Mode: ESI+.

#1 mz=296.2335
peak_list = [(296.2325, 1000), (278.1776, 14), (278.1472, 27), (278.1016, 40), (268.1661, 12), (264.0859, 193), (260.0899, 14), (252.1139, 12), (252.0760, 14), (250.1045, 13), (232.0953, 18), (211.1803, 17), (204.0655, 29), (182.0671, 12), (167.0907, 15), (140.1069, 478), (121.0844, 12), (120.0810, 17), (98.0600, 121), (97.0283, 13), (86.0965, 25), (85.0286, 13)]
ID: Small ions: 140.1069 C8H14NO+, 98.0600 C5H8NO+, 86.0965 C5H12N+. Elutes at 178 s.

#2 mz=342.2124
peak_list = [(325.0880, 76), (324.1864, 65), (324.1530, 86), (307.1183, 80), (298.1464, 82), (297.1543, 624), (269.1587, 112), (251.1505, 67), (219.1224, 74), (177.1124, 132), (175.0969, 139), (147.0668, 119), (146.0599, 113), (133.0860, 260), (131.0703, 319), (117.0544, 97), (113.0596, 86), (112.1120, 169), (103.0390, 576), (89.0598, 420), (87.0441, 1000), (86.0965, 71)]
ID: Likely formula C14H28O8 ([M+NH4]+, ion C14H32NO8+). (p = 0.89). Elutes at 180 s.
Candidates for C14H28O8 [M+NH4]+, with the chance of each: CCOC(=O)COCCOCCOCCOCCOCCO, p=11% | formylmethyl hexaethylene glycol, O=CCOCCOCCOCCOCCOCCOCCO, p=9% | something else, p=80%
Assigned peaks: 87.0441 C4H7O2+ | 89.0598 C4H9O2+ | 103.0390 C4H7O3+ | 113.0596 C6H9O2+ | 117.0544 C5H9O3+ | 131.0703 C6H11O3+ | 133.0860 C6H13O3+ | 175.0969 C8H15O4+ | 177.1124 C8H17O4+ | 269.1587 C11H25O7+ loss of C3H7NO | 297.1543 C12H25O8+ loss of C2H7N

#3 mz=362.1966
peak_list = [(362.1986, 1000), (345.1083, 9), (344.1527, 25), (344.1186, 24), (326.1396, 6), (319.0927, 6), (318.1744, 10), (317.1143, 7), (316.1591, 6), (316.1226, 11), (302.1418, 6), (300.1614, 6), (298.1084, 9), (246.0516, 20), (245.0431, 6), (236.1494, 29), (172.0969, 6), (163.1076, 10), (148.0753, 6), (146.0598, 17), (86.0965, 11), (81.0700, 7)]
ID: Small ions: 172.0969 C8H14NO3+, 163.1076 C6H15N2O3+, 86.0965 C5H12N+, 81.0700 C6H9+. Possible markers: 86.0965 (leucine or isoleucine immonium). Elutes at 184 s.

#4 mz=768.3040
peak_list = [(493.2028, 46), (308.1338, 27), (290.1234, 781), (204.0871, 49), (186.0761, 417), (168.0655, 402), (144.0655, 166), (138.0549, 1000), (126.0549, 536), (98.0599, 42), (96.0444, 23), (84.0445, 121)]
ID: Tentative composition C31H50N3O19+. (p = 0.51). Elutes at 191 s.
Assigned peaks: 84.0445 C4H6NO+ | 98.0599 C5H8NO+ | 126.0549 C6H8NO2+ | 138.0549 C7H8NO2+ | 144.0655 C6H10NO3+ | 168.0655 C8H10NO3+ | 186.0761 C8H12NO4+ | 204.0871 C8H14NO5+ | 290.1234 C12H20NO7+ | 493.2028 C20H33N2O12+

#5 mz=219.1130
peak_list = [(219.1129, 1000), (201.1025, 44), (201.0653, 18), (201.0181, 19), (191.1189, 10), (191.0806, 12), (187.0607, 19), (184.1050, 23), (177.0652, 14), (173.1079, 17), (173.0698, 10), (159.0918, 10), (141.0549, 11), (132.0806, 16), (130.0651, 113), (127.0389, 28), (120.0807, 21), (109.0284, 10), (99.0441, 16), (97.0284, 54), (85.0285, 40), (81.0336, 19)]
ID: Tentatively 2-(1H-indol-3-ylmethylamino)propanoic acid, CC(NCc1c[nH]c2ccccc12)C(=O)O or a related isomer (C12H14N2O2, [M+H]+). (p = 0.50). Elutes at 196 s.
Candidates for C12H14N2O2 [M+H]+, with the chance of each: 2-(1H-indol-3-ylmethylamino)propanoic acid, CC(NCc1c[nH]c2ccccc12)C(=O)O, p=15% | something else, p=85%
Assigned peaks: 81.0336 C5H5O+ | 85.0285 C4H5O2+ | 97.0284 C5H5O2+ | 99.0441 C5H7O2+ | 109.0284 C6H5O2+ | 120.0807 C8H10N+ loss of C4H5NO2 | 130.0651 C9H8N+ loss of C3H7NO2 | 132.0806 C9H10N+ loss of C3H5NO2 | 159.0918 C10H11N2+ loss of C2H4O2 | 173.1079 C11H13N2+ loss of CH2O2 | 177.0652 C9H9N2O2+ loss of C3H6 | 191.0806 C10H11N2O2+ loss of C2H4 | 201.1025 C12H13N2O+ loss of H2O | 219.1129 C12H15N2O2+ precursor

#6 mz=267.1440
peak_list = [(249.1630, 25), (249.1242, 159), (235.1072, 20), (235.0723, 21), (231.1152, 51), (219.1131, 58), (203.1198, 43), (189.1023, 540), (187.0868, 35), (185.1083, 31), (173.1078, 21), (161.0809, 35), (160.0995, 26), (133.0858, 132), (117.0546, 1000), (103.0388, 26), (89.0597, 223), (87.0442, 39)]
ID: Small ions: 133.0858 C6H13O3+, 117.0546 C5H9O3+, 89.0597 C4H9O2+. Possible markers: 89.0597 (polyethylene glycol unit). Elutes at 202 s.

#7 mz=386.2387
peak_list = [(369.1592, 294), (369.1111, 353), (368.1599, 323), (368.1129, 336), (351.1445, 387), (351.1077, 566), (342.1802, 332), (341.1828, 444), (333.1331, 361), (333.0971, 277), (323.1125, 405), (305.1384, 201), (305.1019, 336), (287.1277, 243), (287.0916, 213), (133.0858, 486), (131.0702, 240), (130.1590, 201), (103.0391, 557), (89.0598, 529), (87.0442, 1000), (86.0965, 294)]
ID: Ion formula C16H36NO9+; adduct and structure open. Elutes at 204 s.

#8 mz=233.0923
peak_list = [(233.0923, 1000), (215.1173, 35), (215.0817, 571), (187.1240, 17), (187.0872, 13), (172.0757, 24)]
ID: Likely formula C12H12N2O3 ([M+H]+, ion C12H13N2O3+). (p = 0.84). Elutes at 205 s.
Candidates for C12H12N2O3 [M+H]+, with the chance of each: nalidixic acid, CCn1cc(C(=O)O)c(=O)c2ccc(C)nc21, p=25% | COc1ccc2nc3n(c(=O)c2c1)CCC3O, p=7% | something else, p=68%
Assigned peaks: 172.0757 C11H10NO+ loss of CH3NO2 | 215.0817 C12H11N2O2+ loss of H2O | 233.0923 C12H13N2O3+ precursor

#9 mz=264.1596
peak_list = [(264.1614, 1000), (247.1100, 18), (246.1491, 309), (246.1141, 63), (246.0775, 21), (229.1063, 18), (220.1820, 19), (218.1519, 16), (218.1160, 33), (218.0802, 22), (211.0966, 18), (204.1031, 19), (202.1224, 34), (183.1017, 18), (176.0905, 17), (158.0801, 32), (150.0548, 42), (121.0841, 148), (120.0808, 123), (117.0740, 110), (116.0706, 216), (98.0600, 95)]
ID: Precursor loses H2O to 246.1491. Small ions: 120.0808 C8H10N+, 116.0706 C5H10NO2+, 98.0600 C5H8NO+. Possible markers: 120.0808 (phenylalanine immonium). Elutes at 209 s.

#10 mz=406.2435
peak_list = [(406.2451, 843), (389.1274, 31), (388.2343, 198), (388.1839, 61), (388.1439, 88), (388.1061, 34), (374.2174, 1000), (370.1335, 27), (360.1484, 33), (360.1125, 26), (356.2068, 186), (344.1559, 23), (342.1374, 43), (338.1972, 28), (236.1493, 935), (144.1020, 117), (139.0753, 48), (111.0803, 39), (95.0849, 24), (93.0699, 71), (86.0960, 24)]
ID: Likely formula C19H35NO8 ([M+H]+, ion C19H36NO8+). (p = 0.87). Elutes at 215 s.
Assigned peaks: 93.0699 C7H9+ | 139.0753 C8H11O2+ | 144.1020 C7H14NO2+ | 236.1493 C10H22NO5+ | 356.2068 C18H30NO6+ loss of CH6O2 | 374.2174 C18H32NO7+ loss of CH4O | 406.2451 C19H36NO8+ precursor

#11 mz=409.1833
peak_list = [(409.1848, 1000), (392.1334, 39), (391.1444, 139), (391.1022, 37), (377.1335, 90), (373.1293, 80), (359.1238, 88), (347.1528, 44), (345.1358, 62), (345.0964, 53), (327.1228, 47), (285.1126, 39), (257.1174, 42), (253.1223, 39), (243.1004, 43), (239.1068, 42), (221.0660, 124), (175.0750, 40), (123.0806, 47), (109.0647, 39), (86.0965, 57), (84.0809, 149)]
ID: Small ions: 123.0806 C8H11O+, 109.0647 C7H9O+, 86.0965 C5H12N+, 84.0809 C5H10N+. Possible markers: 86.0965 (leucine or isoleucine immonium), 84.0809 (lysine or pipecolate immonium). Elutes at 217 s.

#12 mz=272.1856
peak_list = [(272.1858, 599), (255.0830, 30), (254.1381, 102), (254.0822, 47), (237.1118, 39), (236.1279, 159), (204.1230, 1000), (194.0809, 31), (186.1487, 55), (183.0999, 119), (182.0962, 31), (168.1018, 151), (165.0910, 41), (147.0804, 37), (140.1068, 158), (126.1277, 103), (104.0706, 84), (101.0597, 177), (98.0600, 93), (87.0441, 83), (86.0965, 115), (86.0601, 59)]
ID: Tentative composition C14H26NO4+. (p = 0.80). Elutes at 219 s.
Assigned peaks: 86.0601 C4H8NO+ | 86.0965 C5H12N+ | 87.0441 C4H7O2+ | 98.0600 C5H8NO+ | 101.0597 C5H9O2+ | 104.0706 C4H10NO2+ | 126.1277 C8H16N+ | 140.1068 C8H14NO+ | 168.1018 C9H14NO2+ | 186.1487 C10H20NO2+ loss of C4H6O2 | 204.1230 C9H18NO4+ loss of C5H8 | 272.1858 C14H26NO4+ precursor

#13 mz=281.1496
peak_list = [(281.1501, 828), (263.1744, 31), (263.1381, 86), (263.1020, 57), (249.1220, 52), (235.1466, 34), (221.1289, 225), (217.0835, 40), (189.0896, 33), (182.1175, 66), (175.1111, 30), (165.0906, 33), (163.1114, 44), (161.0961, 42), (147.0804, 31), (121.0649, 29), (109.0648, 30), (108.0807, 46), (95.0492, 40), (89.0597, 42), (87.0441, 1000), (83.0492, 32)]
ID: Tentative composition C14H21N2O4+. This scan alone may not settle the call. (p = 0.90). Elutes at 222 s.
Assigned peaks: 87.0441 C4H7O2+ | 95.0492 C6H7O+ | 108.0807 C7H10N+ | 161.0961 C11H13O+ | 163.1114 C11H15O+ | 182.1175 C10H16NO2+ loss of C4H5NO2 | 221.1289 C12H17N2O2+ loss of C2H4O2 | 263.1381 C14H19N2O3+ loss of H2O | 281.1501 C14H21N2O4+ precursor

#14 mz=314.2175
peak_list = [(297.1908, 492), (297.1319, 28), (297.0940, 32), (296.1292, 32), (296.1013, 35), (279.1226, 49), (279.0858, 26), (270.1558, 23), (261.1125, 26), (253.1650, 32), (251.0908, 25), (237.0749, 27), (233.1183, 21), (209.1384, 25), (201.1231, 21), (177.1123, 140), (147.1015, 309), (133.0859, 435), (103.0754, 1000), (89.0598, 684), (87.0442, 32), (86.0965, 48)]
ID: [M+NH4]+ of C13H28O7, probably hexaethylene glycol monomethyl ether, COCCOCCOCCOCCOCCOCCO. Class: Organooxygen compounds. (p = 0.79). Elutes at 222 s.
Candidates for C13H28O7 [M+NH4]+, with the chance of each: hexaethylene glycol monomethyl ether, COCCOCCOCCOCCOCCOCCO, p=79% | something else, p=21%
Assigned peaks: 89.0598 C4H9O2+ | 103.0754 C5H11O2+ from *CCOCCOC | 133.0859 C6H13O3+ | 147.1015 C7H15O3+ from *CCOCCOCCOC | 297.1908 C13H29O7+ loss of NH3

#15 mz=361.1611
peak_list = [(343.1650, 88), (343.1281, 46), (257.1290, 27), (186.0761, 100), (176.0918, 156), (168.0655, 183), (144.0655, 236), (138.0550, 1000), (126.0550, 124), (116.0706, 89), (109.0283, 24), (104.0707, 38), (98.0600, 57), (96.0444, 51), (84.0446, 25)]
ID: Tentative composition C15H25N2O8+. (p = 0.62). Elutes at 225 s.
Candidates, with the chance of each: COC(=O)C(C)NC(=O)C(C)OC1C(O)C2COC(O2)C1NC(C)=O as [M+H]+ (in silico), p=9% | COC(=O)C(C)NC(=O)C(C)OC1C(O)C(CO)OC(O)C1NC(C)=O as [M+H-H2O]+ (in silico), p=4% | something else, p=87%
Assigned peaks: 96.0444 C5H6NO+ | 98.0600 C5H8NO+ | 116.0706 C5H10NO2+ | 126.0550 C6H8NO2+ | 138.0550 C7H8NO2+ | 144.0655 C6H10NO3+ | 168.0655 C8H10NO3+ | 176.0918 C7H14NO4+ | 186.0761 C8H12NO4+

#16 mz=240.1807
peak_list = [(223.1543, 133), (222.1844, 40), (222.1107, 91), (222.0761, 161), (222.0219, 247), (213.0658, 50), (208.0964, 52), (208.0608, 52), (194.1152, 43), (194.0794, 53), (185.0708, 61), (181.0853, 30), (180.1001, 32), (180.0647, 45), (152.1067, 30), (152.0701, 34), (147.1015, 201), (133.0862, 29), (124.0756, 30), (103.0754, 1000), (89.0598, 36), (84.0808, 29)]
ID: [M+NH4]+ of C10H22O5, probably Tetraglyme, COCCOCCOCCOCCOC. (p = 0.79). Elutes at 227 s.
Candidates for C10H22O5 [M+NH4]+, with the chance of each: Tetraglyme, COCCOCCOCCOCCOC, p=79% | something else, p=21%
Assigned peaks: 103.0754 C5H11O2+ from *CCOCCOC | 147.1015 C7H15O3+ from *CCOCCOCCOC | 223.1543 C10H23O5+ loss of NH3

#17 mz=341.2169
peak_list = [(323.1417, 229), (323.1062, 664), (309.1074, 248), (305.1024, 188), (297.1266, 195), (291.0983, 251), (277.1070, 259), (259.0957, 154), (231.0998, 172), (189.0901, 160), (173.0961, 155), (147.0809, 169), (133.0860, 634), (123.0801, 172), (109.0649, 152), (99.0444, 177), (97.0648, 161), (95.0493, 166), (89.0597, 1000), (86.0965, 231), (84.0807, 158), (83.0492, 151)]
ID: Small ions: 133.0860 C6H13O3+, 123.0801 C8H11O+, 109.0649 C7H9O+, 99.0444 C5H7O2+, 97.0648 C6H9O+, 95.0493 C6H7O+, 89.0597 C4H9O2+, 86.0965 C5H12N+, 84.0807 C5H10N+, 83.0492 C5H7O+. Possible markers: 133.0860 (polyethylene glycol unit), 89.0597 (polyethylene glycol unit), 86.0965 (leucine or isoleucine immonium). Elutes at 229 s.

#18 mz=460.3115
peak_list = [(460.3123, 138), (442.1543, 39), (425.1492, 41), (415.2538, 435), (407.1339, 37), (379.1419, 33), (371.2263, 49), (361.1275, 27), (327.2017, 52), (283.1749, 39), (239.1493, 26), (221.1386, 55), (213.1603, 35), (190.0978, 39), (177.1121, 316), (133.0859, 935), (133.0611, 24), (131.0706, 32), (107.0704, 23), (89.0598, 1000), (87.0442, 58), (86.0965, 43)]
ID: Tentatively PEG-10EO, CCOCCOCCOCCOCCOCCOCCOCCOCCOCCO (C20H42O10, [M+NH4]+). Class: Organooxygen compounds. (p = 0.53). Elutes at 233 s.
Candidates for C20H42O10 [M+NH4]+, with the chance of each: PEG-10EO, CCOCCOCCOCCOCCOCCOCCOCCOCCOCCO, p=53% | something else, p=47%
Assigned peaks: 87.0442 C4H7O2+ | 89.0598 C4H9O2+ | 133.0859 C6H13O3+ | 177.1121 C8H17O4+ | 221.1386 C10H21O5+ | 327.2017 C14H31O8+ | 371.2263 C16H35O9+ loss of C4H11NO | 415.2538 C18H39O10+ loss of C2H7N | 460.3123 C20H46NO10+ precursor

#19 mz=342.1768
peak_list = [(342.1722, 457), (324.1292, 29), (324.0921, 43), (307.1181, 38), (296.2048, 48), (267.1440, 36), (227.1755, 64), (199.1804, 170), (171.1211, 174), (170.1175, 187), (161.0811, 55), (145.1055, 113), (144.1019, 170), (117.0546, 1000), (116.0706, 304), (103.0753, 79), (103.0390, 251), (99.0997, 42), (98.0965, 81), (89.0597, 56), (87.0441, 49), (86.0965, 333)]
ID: Small ions: 161.0811 C7H13O4+, 144.1019 C7H14NO2+, 117.0546 C5H9O3+, 116.0706 C5H10NO2+, 103.0753 C5H11O2+, 103.0390 C4H7O3+, 98.0965 C6H12N+, 89.0597 C4H9O2+, 86.0965 C5H12N+. Possible markers: 86.0965 (leucine or isoleucine immonium). Elutes at 235 s.

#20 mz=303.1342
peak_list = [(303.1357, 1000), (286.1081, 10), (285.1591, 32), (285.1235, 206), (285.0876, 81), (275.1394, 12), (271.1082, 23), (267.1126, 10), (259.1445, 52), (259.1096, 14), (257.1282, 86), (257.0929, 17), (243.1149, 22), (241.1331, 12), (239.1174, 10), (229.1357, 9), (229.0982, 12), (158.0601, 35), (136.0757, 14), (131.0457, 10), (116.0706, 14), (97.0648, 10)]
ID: Precursor loses H2O to 285.1235, CH4O to 271.1082, CO2 to 259.1445, CH2O2 to 257.1282. Small ions: 136.0757 C8H10NO+, 116.0706 C5H10NO2+. Elutes at 236 s.

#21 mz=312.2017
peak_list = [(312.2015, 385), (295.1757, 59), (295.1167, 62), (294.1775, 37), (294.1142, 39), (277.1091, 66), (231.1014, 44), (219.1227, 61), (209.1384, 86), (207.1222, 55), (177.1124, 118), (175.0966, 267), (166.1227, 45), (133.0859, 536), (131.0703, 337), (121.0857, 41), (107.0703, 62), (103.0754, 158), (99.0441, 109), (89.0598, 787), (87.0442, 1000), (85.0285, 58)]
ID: Likely formula C13H26O7 ([M+NH4]+, ion C13H30NO7+). (p = 0.78). Elutes at 236 s.
Candidates for C13H26O7 [M+NH4]+, with the chance of each: COCCOCCOCCOCCOCCC(=O)OC, p=29% | OCCOCCOCCOCCOCCOCC1CO1, p=4% | COCCOCCOCCOCCOCCOCC=O, p=4% | something else, p=63%
Assigned peaks: 85.0285 C4H5O2+ | 87.0442 C4H7O2+ | 89.0598 C4H9O2+ | 99.0441 C5H7O2+ | 103.0754 C5H11O2+ | 107.0703 C4H11O3+ | 131.0703 C6H11O3+ | 133.0859 C6H13O3+ | 166.1227 C10H16NO+ | 177.1124 C8H17O4+ | 207.1222 C9H19O5+ | 209.1384 C9H21O5+ | 219.1227 C10H19O5+ loss of C3H11NO2 | 295.1757 C13H27O7+ loss of NH3 | 312.2015 C13H30NO7+ precursor

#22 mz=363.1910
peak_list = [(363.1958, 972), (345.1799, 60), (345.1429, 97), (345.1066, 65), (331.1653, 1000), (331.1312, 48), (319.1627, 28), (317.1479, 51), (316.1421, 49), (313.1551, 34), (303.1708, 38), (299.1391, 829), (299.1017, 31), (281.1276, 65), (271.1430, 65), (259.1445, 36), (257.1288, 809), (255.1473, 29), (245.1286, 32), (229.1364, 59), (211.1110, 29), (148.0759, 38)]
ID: Ranked ion formulas (unconfirmed): C19H27N2O5+ (score 0.87, explains 71%). Top candidate: [M+H]+ of C19H26N2O5. If C19H27N2O5+: fragment formulas: 345.1799 C19H25N2O4+, 331.1653 C18H23N2O4+, 299.1391 C17H19N2O3+, 281.1276 C17H17N2O2+, 271.1430 C16H19N2O2+, 257.1288 C15H17N2O2+. Precursor loses CH4O to 331.1653. Elutes at 240 s.

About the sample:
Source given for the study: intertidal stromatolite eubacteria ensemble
MS platform: Q Exactive
Material: pool water (dissolved organic matter)
Setting: stromatolite barrage pool
Site: S10
Method: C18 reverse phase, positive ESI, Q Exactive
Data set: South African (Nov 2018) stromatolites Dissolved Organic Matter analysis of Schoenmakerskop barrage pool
